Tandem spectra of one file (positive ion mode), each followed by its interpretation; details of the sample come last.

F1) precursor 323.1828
[{67.055, 11} "C5H7+"; {69.034, 13} "C4H5O+"; {71.050, 10} "C4H7O+"; {71.086, 6} "C5H11+"; {81.071, 10} "C6H9+"; {83.050, 7} "C5H7O+"; {83.086, 7} "C6H11+"; {93.071, 27} "C7H9+"; {95.086, 10} "C7H11+"; {97.029, 7} "C5H5O2+"; {99.045, 24} "C5H7O2+"; {99.081, 9} "C6H11O+"; {107.087, 17} "C8H11+"; {109.066, 21} "C7H9O+"; {109.102, 9} "C8H13+"; {111.082, 8} "C7H11O+"; {119.086, 11} "C9H11+"; {121.066, 8} "C8H9O+"; {121.102, 15} "C9H13+"; {123.081, 16} "C8H11O+"; {125.098, 22}; {133.102, 8} "C10H13+"; {135.081, 7} "C9H11O+"; {135.118, 7}; {137.098, 7}; {149.097, 18}; {153.091, 32} "C9H13O2+"; {161.098, 6}; {177.093, 7}; {211.096, 7} "C11H15O4+"; {236.053, 20}; {282.054, 75}; {283.059, 6}; {289.184, 18}; {307.194, 9}; {323.188, 100} "C18H27O5+ precursor"]
Annotation: Best ion formula, uncertain: C18H27O5+. This scan alone may not settle the call. RT = 241 s

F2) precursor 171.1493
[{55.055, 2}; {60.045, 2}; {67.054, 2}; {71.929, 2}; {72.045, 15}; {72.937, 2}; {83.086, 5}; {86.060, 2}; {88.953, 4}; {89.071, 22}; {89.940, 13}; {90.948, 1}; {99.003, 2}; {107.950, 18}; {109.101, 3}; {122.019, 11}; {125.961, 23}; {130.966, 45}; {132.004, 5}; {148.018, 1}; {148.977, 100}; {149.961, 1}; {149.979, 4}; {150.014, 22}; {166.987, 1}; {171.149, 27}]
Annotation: Best ion formula, uncertain: C9H19N2O+. Much of the strong signal is not assigned to this ion. RT = 240 s

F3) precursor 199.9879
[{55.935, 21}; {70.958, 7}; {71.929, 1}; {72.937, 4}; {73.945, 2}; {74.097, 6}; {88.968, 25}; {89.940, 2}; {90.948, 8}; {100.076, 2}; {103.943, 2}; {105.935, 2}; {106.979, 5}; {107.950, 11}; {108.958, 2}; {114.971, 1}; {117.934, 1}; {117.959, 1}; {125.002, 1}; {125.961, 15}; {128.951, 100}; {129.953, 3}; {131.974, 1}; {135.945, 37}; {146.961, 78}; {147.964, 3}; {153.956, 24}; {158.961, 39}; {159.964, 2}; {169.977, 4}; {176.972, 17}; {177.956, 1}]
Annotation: Likely inorganic or metal-containing ion. RT = 242 s

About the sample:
Organism or sample type: Homo sapiens
MS platform: Q Exactive
Preparation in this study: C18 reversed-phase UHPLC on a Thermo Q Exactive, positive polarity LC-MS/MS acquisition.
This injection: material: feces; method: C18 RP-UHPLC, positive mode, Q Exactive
Data set: ONR HumanStudy
